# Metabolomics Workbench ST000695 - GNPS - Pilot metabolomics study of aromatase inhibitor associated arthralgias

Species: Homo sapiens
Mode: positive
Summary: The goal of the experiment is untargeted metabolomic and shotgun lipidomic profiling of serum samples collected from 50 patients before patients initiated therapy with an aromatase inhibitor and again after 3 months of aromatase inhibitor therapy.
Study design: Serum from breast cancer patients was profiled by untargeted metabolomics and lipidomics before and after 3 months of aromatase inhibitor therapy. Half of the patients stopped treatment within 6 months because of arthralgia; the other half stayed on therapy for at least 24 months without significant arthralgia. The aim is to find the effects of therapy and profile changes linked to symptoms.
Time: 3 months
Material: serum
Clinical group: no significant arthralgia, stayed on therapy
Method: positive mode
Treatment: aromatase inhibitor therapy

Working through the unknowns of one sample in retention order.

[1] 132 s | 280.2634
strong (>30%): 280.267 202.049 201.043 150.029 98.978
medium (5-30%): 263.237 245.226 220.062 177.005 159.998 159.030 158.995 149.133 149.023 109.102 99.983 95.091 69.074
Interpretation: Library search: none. Formula: undetermined. Neutral losses: NH3 to 263.237, H2O + NH3 to 245.226. Fragments with one fitting formula: 149.133 C11H17+, 109.102 C8H13+.

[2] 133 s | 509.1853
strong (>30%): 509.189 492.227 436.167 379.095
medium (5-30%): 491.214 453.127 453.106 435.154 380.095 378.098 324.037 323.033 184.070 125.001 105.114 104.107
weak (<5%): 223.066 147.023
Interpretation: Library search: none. Formula: undetermined. Neutral losses: C4H8 to 453.127. Fragments with one fitting formula: 105.114 C3H13N4+, 104.107 C5H14NO+. Often a marker: 104.107 (choline); isomers are possible.

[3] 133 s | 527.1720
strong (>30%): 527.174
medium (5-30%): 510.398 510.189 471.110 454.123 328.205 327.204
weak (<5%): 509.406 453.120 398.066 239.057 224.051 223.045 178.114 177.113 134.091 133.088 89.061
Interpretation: Best ion formula, uncertain: C23H38KO7P2+. This ion alone may not settle the call.

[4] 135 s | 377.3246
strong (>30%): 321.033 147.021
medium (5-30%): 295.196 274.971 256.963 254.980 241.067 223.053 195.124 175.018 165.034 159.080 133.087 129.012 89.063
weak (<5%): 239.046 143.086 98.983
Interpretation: Best ion formula, uncertain: C21H45O5+.

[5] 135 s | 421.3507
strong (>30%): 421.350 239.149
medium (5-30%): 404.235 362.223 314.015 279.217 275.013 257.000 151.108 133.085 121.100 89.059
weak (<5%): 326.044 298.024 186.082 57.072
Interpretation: C23H49O6+; most likely C23H48O6 as [M+H]+. No structure assigned. A better scan would help confirm this.
Assigned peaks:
  239.149 C10H23O6+ (loss of C13H26)
  279.217 C14H31O5+ (loss of C9H18O)
  421.350 precursor
Possible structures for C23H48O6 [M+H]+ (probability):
  CC(C)CC(C)CCCC(C)CCOCCOCCOCCOCCOCCO 0.18
  2-[2-[2-[2-(2-tridecoxyethoxy)ethoxy]ethoxy]ethoxy]ethanol, CCCCCCCCCCCCCOCCOCCOCCOCCOCCO 0.10
  CCC(CCCCCCOCCOCCOCCOCCOCCO)CC(C)C 0.08
  CCCCCCCCCC(CCC)OCCOCCOCCOCCOCCO 0.08
  CC(C)CCCCCCCCCCOCCOCCOCCOCCOCCO 0.05
  none of these 0.51

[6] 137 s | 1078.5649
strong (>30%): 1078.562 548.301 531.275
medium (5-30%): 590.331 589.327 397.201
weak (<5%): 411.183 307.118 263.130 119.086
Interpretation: Best ion formula, uncertain: C66H80NO12+. This ion alone may not settle the call. Some main peaks are unassigned, so the spectrum may be mixed.

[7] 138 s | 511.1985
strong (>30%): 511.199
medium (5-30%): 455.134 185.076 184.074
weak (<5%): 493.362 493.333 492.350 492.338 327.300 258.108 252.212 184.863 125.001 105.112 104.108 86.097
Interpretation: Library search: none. Formula: undetermined. Fragments with one fitting formula: 104.108 C5H14NO+, 86.097 C5H12N+. Often a marker: 104.108 (choline); isomers are possible.

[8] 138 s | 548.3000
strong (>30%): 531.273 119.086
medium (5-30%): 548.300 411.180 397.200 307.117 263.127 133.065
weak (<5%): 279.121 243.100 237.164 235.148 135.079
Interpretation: C33H42NO6+; most likely C33H38O6 as [M+NH4]+. No structure assigned.
Assigned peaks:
  119.086 C9H11+
  133.065 C9H9O+
  263.127 C15H19O4+
  307.117 C16H19O6+
  397.200 C24H29O5+ (loss of C9H13NO)
  411.180 C24H27O6+ (loss of C9H15N)
  531.273 C33H39O6+ (loss of NH3)
  548.300 precursor
